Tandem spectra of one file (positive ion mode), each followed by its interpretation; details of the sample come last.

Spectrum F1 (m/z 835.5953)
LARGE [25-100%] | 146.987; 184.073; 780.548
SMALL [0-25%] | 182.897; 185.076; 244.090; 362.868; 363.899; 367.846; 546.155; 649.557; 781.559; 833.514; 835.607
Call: Tentative composition C47H84N2O8P+. Confidence 0.78. tR 8.1 min.
Fragment ions: 780.548 C44H79NO8P+ (C3H5N lost) | 781.559 C47H78N2O5P+ (3 H2O lost)

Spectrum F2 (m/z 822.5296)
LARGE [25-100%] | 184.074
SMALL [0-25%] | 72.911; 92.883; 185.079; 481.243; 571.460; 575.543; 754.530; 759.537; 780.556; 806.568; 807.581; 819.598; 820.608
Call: A weak lead: PS 39:6, C45H76NO10P, [M+H]+. tR 8.8 min.

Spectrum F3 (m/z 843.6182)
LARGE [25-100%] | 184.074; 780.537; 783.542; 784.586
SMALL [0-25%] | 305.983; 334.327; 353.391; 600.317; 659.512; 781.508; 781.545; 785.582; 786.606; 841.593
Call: Likely formula C46H84NO9P ([M+NH4]+, ion C46H88N2O9P+). Confidence 0.74. tR 9.1 min.
Fragment ions: 353.391 C23H49N2+ | 781.545 C43H78N2O8P+ (C3H10O lost) | 783.542 C43H78NO9P+• | 784.586 C44H83NO8P+ (C2H5NO lost) | 785.582 C43H82N2O8P+ (C3H6O lost)

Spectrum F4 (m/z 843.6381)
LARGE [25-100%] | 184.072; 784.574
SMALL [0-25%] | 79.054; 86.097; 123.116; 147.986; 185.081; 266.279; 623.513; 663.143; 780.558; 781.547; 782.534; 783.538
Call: Unknown. tR 9.3 min.

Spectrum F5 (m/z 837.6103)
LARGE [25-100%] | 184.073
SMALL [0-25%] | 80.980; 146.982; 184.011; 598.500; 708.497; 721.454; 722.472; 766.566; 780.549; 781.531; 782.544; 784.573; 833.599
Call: Likely formula C47H82NO8P ([M+NH4]+, ion C47H86N2O8P+). Class: Glycerophospholipids. Confidence 0.74. tR 9.3 min.
Fragment ions: 708.497 C40H71NO7P+ | 722.472 C40H69NO8P+ | 780.549 C44H79NO8P+ (C3H7N lost) | 784.573 C43H81N2O8P+•

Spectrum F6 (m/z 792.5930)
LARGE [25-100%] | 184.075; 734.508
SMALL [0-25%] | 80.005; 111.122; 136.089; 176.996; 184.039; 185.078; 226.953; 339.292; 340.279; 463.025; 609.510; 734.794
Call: Tentative composition C44H84NNaO7P+. This ion alone may not settle the call. Confidence 0.52. tR 10.4 min.
Fragment ions: 184.039 C11H6NO2+ | 339.292 C24H37N+• | 734.508 C40H74NNaO7P+ (C4H10 lost)

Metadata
Mass spectrometer: maXis
Method: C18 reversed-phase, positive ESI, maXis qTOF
Run type: blank
Data set: Cross Sectional CF Sputum Samples
